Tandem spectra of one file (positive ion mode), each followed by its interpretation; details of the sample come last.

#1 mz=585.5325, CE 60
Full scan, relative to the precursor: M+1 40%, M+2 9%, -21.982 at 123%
304.2618=100 = C18H35NNaO+
Result: The ion is C36H70N2NaO2+. Estimated probability 0.96. Observed at 644 s.

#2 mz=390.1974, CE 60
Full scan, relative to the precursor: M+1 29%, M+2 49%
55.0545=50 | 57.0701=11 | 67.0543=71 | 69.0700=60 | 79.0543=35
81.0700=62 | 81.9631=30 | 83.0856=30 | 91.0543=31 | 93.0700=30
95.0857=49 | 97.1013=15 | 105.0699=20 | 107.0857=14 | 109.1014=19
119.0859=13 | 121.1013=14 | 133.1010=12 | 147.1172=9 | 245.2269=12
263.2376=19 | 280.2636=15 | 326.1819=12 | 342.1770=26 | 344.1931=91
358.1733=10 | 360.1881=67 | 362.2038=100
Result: Mass differences fit CO to 362.2038, CH2O to 360.1881, CH2O2 to 344.1931, CH2O2 + H2O to 326.1819. By mass alone: 147.1172 C11H15+, 133.1010 C10H13+, 121.1013 C9H13+, 119.0859 C9H11+, 109.1014 C8H13+, 107.0857 C8H11+, 105.0699 C8H9+, 97.1013 C7H13+, 95.0857 C7H11+, 93.0700 C7H9+, 91.0543 C7H7+, 83.0856 C6H11+, 81.0700 C6H9+, 79.0543 C6H7+, 69.0700 C5H9+, 67.0543 C5H7+, 57.0701 C4H9+, 55.0545 C4H7+. Tentative formulas, best first: C18H33ClN3O2S+ (89% of fragment height). Observed at 645 s.

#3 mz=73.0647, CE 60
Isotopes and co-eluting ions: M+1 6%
53.0389=2 | 55.0545=39 = C4H7+ | 57.0337=1 | 58.0415=5 | 73.0649=100 = C4H9O+ (precursor)
Result: Likely formula C4H8O ([M+H]+, ion C4H9O+). Class: Organooxygen compounds. Estimated probability 0.95. Observed at 645 s.
Possible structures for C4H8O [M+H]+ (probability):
  Butanone, CCC(C)=O, p=33%
  2-methylpropanal, CC(C)C=O, p=11%
  not listed, p=56%

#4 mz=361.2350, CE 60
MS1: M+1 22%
56.9650=2 | 67.0542=5 = C5H7+ | 68.9971=6 = C3HO2+ | 81.0313=6 = C3H6NaO+ | 90.9768=5
91.0544=11 = C7H7+ | 92.0578=3 | 110.0333=2 | 129.0184=10 = C5H5O4+ | 185.0576=100
203.0678=10 = C10H12NaO3+ | 216.7617=2 | 243.0993=21 | 269.3059=2 | 273.1467=31 = C15H22NaO3+
293.1577=3 | 305.7830=3 | 361.2363=7 = C20H34NaO4+ (precursor)
Result: Tentatively 1,4-bis(2-tert-butylperoxypropan-2-yl)benzene, CC(C)(C)OOC(C)(C)c1ccc(C(C)(C)OOC(C)(C)C)cc1 (C20H34O4, [M+Na]+). This ion alone may not settle the call. Estimated probability 0.51. Observed at 646 s.

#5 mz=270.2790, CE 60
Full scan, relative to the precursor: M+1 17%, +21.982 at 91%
55.0180=1 | 55.0545=2 = C4H7+ | 57.0337=1 = C3H5O+ | 57.0701=15 = C4H9+ | 60.0446=1
67.0543=1 = C5H7+ | 69.0699=4 = C5H9+ | 71.0492=2 = C4H7O+ | 71.0856=4 = C5H11+ | 72.0444=1 = C3H6NO+
74.0601=7 = C3H8NO+ | 79.0543=1 = C6H7+ | 81.0700=1 = C6H9+ | 83.0856=2 = C6H11+ | 85.0648=1
85.1013=1 = C6H13+ | 86.0600=1 = C4H8NO+ | 88.0758=17 = C4H10NO+ | 95.0856=1 = C7H11+ | 97.1012=1 = C7H13+
100.0758=1 | 102.0915=8 = C5H12NO+ | 116.1070=2 = C6H14NO+ | 130.1228=1 = C7H16NO+ | 144.1380=1
270.2798=100 = C17H36NO+ (precursor)
Result: [M+H]+ of C17H35NO; a weak lead is Heptadecanamide, CCCCCCCCCCCCCCCCC(N)=O or something close to it. Class: Fatty Acyls. Estimated probability 0.58. Observed at 646 s.
Possible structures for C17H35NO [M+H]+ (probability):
  Heptadecanamide, CCCCCCCCCCCCCCCCC(N)=O, p=58%
  not listed, p=42%

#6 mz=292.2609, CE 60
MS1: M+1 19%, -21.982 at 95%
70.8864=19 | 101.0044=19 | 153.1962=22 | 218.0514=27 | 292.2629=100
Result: The ion is C17H35NNaO+. This ion alone may not settle the call. Observed at 647 s.

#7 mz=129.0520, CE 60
53.0388=11 = C4H5+ | 55.0181=47 = C3H3O+ | 55.0545=43 = C4H7+ | 57.0337=40 = C3H5O+ | 59.0493=8 = C3H7O+
61.0285=10 = C2H5O2+ | 64.9272=16 | 65.0385=6 | 69.0336=100 = C4H5O+ | 69.0699=14
71.0126=6 | 71.0492=19 = C4H7O+ | 73.0284=8 = C3H5O2+ | 81.0336=10 | 83.0492=75
83.0856=6 | 84.0445=14 | 85.0285=64 | 96.9627=6 | 97.0285=13
99.0441=10 | 101.0599=6 | 111.0442=23 | 112.0997=14 | 113.0193=7
115.0145=27 | 127.0344=5 | 129.0533=20 = C4H10NaO3+ (precursor)
Result: Likely formula C4H10O3 ([M+Na]+, ion C4H10NaO3+). This scan alone may not settle the call. Estimated probability 0.89. The spectrum may be mixed. Observed at 649 s.
Possible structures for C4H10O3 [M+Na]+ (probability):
  1-Deoxy-threitol, CC(O)C(O)CO, p=19%
  Diethylene glycol, OCCOCCO, p=8%
  1,2,4-Butanetriol, OCCC(O)CO, p=7%
  2-methylpropane-1,2,3-triol, CC(O)(CO)CO, p=3%
  2-methoxypropane-1,1-diol, COC(C)C(O)O, p=3%
  not listed, p=60%

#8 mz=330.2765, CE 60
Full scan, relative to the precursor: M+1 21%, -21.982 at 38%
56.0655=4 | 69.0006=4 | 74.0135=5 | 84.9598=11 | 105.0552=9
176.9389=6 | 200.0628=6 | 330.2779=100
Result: The ion is C20H37NNaO+. This ion alone may not settle the call. Observed at 650 s.

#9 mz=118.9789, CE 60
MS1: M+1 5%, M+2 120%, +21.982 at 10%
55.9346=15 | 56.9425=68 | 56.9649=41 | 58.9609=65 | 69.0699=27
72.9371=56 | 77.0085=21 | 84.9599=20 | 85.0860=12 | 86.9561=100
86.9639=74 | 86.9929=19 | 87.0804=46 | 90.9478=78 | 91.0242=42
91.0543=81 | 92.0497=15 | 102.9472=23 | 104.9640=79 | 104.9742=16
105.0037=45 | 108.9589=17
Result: Likely inorganic or metal-containing ion. Estimated probability 0.80. Observed at 651 s.

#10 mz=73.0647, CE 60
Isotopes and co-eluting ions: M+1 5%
53.0388=1 | 55.0545=32 = C4H7+ | 57.0337=1 = C3H5O+ | 58.0415=4 | 73.0649=100 = C4H9O+ (precursor)
Result: Likely formula C4H8O ([M+H]+, ion C4H9O+). Class: Organooxygen compounds. Estimated probability 0.95. Observed at 654 s.
Possible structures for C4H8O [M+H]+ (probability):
  Butanone, CCC(C)=O, p=33%
  2-methylpropanal, CC(C)C=O, p=11%
  not listed, p=56%

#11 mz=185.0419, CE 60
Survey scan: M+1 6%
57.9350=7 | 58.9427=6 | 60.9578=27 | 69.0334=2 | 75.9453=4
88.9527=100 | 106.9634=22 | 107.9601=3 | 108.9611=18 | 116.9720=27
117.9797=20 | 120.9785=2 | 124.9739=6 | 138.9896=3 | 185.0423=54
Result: Likely inorganic or metal-containing ion. Estimated probability 0.80. Observed at 655 s.

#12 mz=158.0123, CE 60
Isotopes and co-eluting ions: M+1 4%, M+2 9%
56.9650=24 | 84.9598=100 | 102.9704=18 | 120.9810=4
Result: Likely calcium adduct ion: CaC4H8NO3+. Estimated probability 0.67. Observed at 656 s.

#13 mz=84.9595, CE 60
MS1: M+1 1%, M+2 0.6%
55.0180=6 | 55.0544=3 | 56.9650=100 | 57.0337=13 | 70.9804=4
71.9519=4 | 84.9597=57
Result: Likely inorganic or metal-containing ion. Estimated probability 0.80. Observed at 657 s.

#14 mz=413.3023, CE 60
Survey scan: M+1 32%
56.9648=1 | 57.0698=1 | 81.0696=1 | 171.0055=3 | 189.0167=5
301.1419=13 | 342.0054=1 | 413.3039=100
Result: By mass alone: 81.0696 C6H9+, 57.0698 C4H9+. Observed at 658 s.

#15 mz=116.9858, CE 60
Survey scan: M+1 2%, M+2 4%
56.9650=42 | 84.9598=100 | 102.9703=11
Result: Likely inorganic or metal-containing ion. Estimated probability 0.80. Observed at 659 s.

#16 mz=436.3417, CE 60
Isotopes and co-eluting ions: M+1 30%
57.0700=7 = C4H9+ | 65.0385=6 = C5H5+ | 71.0856=9 = C5H11+ | 121.0285=9 = C7H5O2+ | 121.0396=4
149.0235=100 = C8H5O3+ | 167.0340=7 = C8H7O4+
Result: [M+NH4]+ of C26H42O4; probably Diisononyl phthalate, CC(C)CCCCCCOC(=O)c1ccccc1C(=O)OCCCCCCC(C)C or a near isomer. Class: Benzene and substituted derivatives. Estimated probability 0.79. Observed at 663 s.
Possible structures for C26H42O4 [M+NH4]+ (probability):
  Diisononyl phthalate, CC(C)CCCCCCOC(=O)c1ccccc1C(=O)OCCCCCCC(C)C, p=79%
  Bis(3,5,5-trimethylhexyl) phthalate, CC(CCOC(=O)c1ccccc1C(=O)OCCC(C)CC(C)(C)C)CC(C)(C)C, p=6%
  Dinonyl phthalate, CCCCCCCCCOC(=O)c1ccccc1C(=O)OCCCCCCCCC, p=4%
  not listed, p=11%

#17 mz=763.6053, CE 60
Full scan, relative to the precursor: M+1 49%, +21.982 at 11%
281.1729=3 | 393.2982=100 = C22H42NaO4+
Result: The ion is C44H84NaO8+. Class: Fatty Acyls. Estimated probability 0.98. Observed at 664 s.

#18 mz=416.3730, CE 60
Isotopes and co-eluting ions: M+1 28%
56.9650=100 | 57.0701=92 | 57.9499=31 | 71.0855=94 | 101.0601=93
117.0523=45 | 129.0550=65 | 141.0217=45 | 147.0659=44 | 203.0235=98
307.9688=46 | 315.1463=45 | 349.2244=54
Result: Likely formula C24H46O4 ([M+NH4]+, ion C24H50NO4+). Observed at 664 s.

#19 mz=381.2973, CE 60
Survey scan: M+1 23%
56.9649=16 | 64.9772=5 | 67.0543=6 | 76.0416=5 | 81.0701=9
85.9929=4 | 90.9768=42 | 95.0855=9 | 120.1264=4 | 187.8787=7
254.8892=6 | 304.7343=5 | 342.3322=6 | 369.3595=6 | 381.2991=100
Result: By mass alone: 95.0855 C7H11+, 81.0701 C6H9+, 67.0543 C5H7+. Observed at 665 s.

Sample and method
Sample origin: Cormus domestica
Mass spectrometer: Thermo Q Exactive Orbitrap
Sample: extract: ethanol:water 4:1; material: fruit; method: positive mode, data-dependent top5 MS2; time: T2 (ripening stage 2); chromatography: Reversed phase; ACQUITY UPLC BEH C18 (100 x 2.1mm,1.7um)
Study: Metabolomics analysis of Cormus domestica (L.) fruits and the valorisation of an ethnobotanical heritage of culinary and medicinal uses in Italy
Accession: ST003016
